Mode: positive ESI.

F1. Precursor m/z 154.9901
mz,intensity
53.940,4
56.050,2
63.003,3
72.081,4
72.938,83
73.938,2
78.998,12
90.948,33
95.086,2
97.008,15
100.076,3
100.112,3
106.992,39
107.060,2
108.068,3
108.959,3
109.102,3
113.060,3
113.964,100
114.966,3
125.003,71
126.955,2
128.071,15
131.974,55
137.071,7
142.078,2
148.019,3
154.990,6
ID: Likely iron adduct ion: FeC4H7N2O+. Confidence 0.90. Elutes at 285 s.

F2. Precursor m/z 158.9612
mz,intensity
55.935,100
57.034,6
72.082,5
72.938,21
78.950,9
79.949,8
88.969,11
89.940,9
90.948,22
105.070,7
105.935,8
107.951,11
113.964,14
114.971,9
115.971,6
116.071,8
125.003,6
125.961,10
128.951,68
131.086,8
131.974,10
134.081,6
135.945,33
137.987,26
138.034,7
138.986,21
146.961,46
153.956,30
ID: Reads as inorganic or metal-containing ion. Confidence 0.80. Elutes at 286 s.

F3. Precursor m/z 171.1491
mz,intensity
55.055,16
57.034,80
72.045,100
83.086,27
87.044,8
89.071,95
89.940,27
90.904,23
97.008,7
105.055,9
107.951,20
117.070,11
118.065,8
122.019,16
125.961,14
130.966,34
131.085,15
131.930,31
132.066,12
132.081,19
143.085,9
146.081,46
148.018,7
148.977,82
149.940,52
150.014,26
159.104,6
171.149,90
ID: Ion C9H19N2O+, likely [M+H]+ of C9H18N2O; structure open. Some main peaks are unassigned, so the spectrum may be mixed. Elutes at 287 s.

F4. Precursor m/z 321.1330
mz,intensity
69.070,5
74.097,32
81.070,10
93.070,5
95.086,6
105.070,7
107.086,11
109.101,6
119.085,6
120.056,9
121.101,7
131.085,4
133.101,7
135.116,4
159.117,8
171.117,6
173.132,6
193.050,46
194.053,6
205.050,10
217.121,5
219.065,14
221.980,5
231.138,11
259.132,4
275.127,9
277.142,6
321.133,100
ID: Ion C17H21O6+, likely [M+H]+ of C17H20O6; structure open. Confidence 0.77. Elutes at 287 s.
Peak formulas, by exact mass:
69.070 C5H9+
81.070 C6H9+
93.070 C7H9+
95.086 C7H11+
105.070 C8H9+
107.086 C8H11+
109.101 C8H13+
119.085 C9H11+
193.050 C10H9O4+ loss of C7H12O2
205.050 C11H9O4+ loss of C6H12O2
219.065 C12H11O4+ loss of C5H10O2
231.138 C15H19O2+ loss of C2H2O4
259.132 C16H19O3+ loss of CH2O3
275.127 C16H19O4+ loss of CH2O2
321.133 precursor

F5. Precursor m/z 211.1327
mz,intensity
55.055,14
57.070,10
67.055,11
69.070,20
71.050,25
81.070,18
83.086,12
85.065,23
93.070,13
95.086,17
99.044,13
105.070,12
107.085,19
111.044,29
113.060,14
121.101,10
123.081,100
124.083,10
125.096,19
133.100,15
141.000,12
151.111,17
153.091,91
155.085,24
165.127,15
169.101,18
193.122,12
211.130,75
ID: Mass differences fit H2O to 193.122, CH2O2 to 165.127, C2H4O2 to 151.111. Ranked ion formulas (unconfirmed): C12H19O3+ (score 0.86, explains 64%). Under C12H19O3+: fragments: 193.122 C12H17O2+, 165.127 C11H17O+, 153.091 C9H13O2+, 151.111 C10H15O+, 125.096 C8H13O+, 123.081 C8H11O+, 113.060 C6H9O2+, 111.044 C6H7O2+, 107.085 C8H11+, 105.070 C8H9+, 99.044 C5H7O2+, 95.086 C7H11+, 93.070 C7H9+, 85.065 C5H9O+, 83.086 C6H11+, 81.070 C6H9+, 71.050 C4H7O+, 69.070 C5H9+, 67.055 C5H7+, 57.070 C4H9+, 55.055 C4H7+. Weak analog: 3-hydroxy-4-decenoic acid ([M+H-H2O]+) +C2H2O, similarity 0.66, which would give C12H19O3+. Elutes at 287 s.

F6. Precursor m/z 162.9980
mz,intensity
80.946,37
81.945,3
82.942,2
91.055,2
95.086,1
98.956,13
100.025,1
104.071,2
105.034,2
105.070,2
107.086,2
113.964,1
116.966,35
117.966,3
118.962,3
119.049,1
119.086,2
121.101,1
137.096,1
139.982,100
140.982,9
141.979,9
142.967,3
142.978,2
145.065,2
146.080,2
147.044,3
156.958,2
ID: Reads as inorganic or metal-containing ion. Confidence 0.80. Elutes at 288 s.

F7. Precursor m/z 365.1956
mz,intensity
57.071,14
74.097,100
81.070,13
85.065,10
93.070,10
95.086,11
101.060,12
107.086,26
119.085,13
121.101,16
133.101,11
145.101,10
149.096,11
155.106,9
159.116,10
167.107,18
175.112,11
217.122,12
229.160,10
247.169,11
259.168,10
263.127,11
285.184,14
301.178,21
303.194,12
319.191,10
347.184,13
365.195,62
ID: Ion C20H29O6+, likely [M+H]+ of C20H28O6; structure open. Confidence 0.74. Elutes at 288 s.
Peak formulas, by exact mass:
57.071 C4H9+
81.070 C6H9+
85.065 C5H9O+
93.070 C7H9+
95.086 C7H11+
101.060 C5H9O2+
107.086 C8H11+
119.085 C9H11+
149.096 C10H13O+
155.106 C9H15O2+
167.107 C10H15O2+ loss of C10H14O4
175.112 C12H15O+ loss of C8H14O5
217.122 C14H17O2+ loss of C6H12O4
229.160 C16H21O+ loss of C4H8O5
247.169 C16H23O2+ loss of C4H6O4
263.127 C15H19O4+ loss of C5H10O2
285.184 C19H25O2+ loss of CH4O4
319.191 C19H27O4+ loss of CH2O2
365.195 precursor

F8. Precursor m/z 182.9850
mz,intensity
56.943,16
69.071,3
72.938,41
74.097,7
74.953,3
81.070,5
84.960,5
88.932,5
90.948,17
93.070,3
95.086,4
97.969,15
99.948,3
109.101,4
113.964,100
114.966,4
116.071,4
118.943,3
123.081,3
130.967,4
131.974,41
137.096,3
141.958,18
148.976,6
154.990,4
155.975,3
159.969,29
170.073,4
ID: Reads as inorganic or metal-containing ion. Confidence 0.80. Elutes at 289 s.

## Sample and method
Source given for the study: environmental samples
Acquired on: Q Exactive HF
Preparation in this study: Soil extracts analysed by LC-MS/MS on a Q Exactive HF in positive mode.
Material: forest soil
Setting: forest
Method: positive mode LC-MS/MS, Q Exactive HF
Title: Tuebingen Forest Soil Meta-Metabolome
Repository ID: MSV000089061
